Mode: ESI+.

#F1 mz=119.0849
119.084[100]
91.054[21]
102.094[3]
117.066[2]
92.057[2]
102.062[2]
Ion formula C9H11+; adduct and structure open. A better scan would help confirm this. (p = 0.98). Observed at 98 s.
Structure candidates for C9H12O [M+H-H2O]+, most likely first: 2-Phenyl-2-propanol, CC(C)(O)c1ccccc1 0.19 | something else 0.81
Peaks: 91.054 C7H7+ (C2H4 lost) | 119.084 C9H11+ (precursor)

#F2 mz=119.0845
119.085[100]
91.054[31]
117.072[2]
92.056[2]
Ion formula C9H11+; adduct and structure open. A better scan would help confirm this. (p = 0.95). Observed at 99 s.
Structure candidates for C9H12O [M+H-H2O]+, most likely first: 2-Phenyl-2-propanol, CC(C)(O)c1ccccc1 0.19 | something else 0.81
Peaks: 91.054 C7H7+ (C2H4 lost) | 119.085 C9H11+ (precursor)

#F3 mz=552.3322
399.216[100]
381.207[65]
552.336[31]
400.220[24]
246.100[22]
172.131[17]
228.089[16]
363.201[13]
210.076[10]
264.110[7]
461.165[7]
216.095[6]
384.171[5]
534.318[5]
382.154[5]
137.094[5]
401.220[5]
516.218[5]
Best ion formula, uncertain: C34H42N5O2+. (p = 0.58). Observed at 102 s.
Peaks: 172.131 C9H18NO2+ | 210.076 C11H8N5+ | 228.089 C13H12N2O2+• | 246.100 C16H12N3+ | 264.110 C16H14N3O+ | 363.201 C21H25N5O+• | 381.207 C25H25N4+ | 382.154 C24H20N3O2+ | 384.171 C24H22N3O2+ | 399.216 C25H27N4O+ | 534.318 C34H40N5O+ (H2O lost) | 552.336 C34H42N5O2+ (precursor)

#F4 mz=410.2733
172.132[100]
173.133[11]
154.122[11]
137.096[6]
Candidate ion formulas, none certain: C19H40NO8+ 0.59. Under C19H40NO8+: peaks explained: 172.132 C9H18NO2+, 154.122 C9H16NO+, 137.096 C9H13O+. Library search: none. Observed at 102 s.

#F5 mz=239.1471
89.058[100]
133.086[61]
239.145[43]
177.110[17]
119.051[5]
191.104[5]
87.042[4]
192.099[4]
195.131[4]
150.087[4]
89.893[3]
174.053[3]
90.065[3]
Likely pentaethylene glycol, OCCOCCOCCOCCOCCO (C10H22O6, [M+H]+). Class: Organooxygen compounds. A better scan would help confirm this. (p = 0.86). Observed at 105 s.
Structure candidates for C10H22O6 [M+H]+, most likely first: pentaethylene glycol, OCCOCCOCCOCCOCCO 0.86 | something else 0.14
Peaks: 89.058 C4H9O2+ (*CCOCCO) | 177.110 C8H17O4+ (*CCOCCOCCOCCO) | 239.145 C10H23O6+ (precursor)

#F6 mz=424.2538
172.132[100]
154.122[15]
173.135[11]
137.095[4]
Candidate ion formulas, none certain: C19H38NO9+ 0.51; C20H42NO4S2+ 0.10. Under C19H38NO9+: main product ions: 172.132 C9H18NO2+, 154.122 C9H16NO+, 137.095 C9H13O+. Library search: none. Observed at 106 s.

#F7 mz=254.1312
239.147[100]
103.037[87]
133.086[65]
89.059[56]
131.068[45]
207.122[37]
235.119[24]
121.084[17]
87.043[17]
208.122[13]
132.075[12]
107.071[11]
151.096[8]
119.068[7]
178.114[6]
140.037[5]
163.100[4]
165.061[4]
Low-mass fragments fit 121.084 C5H13O3+, 103.037 C4H7O3+. Formula: undetermined. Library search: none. Observed at 110 s.

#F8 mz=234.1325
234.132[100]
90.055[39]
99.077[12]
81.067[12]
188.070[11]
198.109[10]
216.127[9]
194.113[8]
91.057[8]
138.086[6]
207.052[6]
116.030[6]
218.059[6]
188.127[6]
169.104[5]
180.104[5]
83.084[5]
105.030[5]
C10H20NO5+; most likely C10H19NO5 as [M+H]+. No structure assigned. Observed at 111 s.

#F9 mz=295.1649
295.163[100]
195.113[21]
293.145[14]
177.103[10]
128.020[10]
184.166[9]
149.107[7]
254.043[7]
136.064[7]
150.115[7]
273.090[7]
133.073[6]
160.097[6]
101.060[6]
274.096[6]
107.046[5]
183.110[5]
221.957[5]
Best ion formula, uncertain: C15H23N2O4+. A better scan would help confirm this. Observed at 113 s.

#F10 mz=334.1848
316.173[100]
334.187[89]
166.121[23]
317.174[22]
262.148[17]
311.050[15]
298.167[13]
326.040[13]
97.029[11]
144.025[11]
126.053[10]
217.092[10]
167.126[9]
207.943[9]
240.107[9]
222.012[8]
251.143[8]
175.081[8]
Neutral losses: H2O to 316.173. Candidate ion formulas, none certain: C15H28NO7+ 0.77. If right, neutral C15H27NO7, [M+H]+. Under C15H28NO7+: peaks explained: 316.173 C15H26NO6+, 240.107 C8H18NO7+, 166.121 C10H16NO+, 126.053 C6H8NO2+, 97.029 C5H5O2+. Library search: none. Observed at 113 s.

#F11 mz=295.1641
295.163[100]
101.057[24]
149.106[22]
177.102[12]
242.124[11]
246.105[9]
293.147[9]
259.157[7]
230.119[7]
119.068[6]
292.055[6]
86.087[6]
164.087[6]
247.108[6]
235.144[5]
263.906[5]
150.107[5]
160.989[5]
Best ion formula, uncertain: C15H23N2O4+. A better scan would help confirm this. Observed at 114 s.

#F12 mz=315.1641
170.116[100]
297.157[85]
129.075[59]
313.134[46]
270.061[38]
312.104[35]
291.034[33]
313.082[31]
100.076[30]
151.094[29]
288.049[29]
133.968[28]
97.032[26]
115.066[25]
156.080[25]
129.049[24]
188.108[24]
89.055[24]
Low-mass fragments fit 156.080 C11H10N+, 100.076 C5H10NO+. Formula: undetermined. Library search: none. Observed at 115 s.

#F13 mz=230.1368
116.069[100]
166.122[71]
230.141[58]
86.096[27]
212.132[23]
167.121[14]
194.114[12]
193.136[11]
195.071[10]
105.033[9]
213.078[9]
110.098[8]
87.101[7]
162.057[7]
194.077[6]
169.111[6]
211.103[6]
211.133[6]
Low-mass fragments fit 116.069 C5H10NO2+, 86.096 C5H12N+. Commonly read as 86.096 (leucine or isoleucine immonium), though other structures fit. Candidate ion formulas, none certain: C11H20NO4+ 0.08. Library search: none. Observed at 116 s.

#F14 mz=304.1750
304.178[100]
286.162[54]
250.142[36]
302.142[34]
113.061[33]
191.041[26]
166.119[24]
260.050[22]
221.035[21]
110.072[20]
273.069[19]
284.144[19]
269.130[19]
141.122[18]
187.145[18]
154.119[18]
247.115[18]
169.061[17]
Neutral losses: H2O to 286.162, 3 H2O to 250.142. Formula: undetermined. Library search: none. Observed at 116 s.

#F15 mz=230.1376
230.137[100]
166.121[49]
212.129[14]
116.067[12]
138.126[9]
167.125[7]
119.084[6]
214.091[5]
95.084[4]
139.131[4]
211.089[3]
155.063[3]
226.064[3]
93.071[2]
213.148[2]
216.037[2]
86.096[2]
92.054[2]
Ion formula C11H20NO4+; adduct and structure open. A better scan would help confirm this. (p = 0.96). Observed at 117 s.
Peaks: 86.096 C5H12N+ | 95.084 C7H11+ | 119.084 C9H11+ | 138.126 C9H16N+ (C2H4O4 lost) | 166.121 C10H16NO+ (CH2O2 + H2O lost) | 230.137 C11H20NO4+ (precursor)

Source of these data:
Organism or sample type: Homo sapiens
Acquired on: maXis
Study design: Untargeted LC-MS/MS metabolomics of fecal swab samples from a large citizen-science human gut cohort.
Clinical group: unhealthy (not otherwise specified)
Material: feces
Extract: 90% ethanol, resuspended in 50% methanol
Study: AmericanGut3K dataset
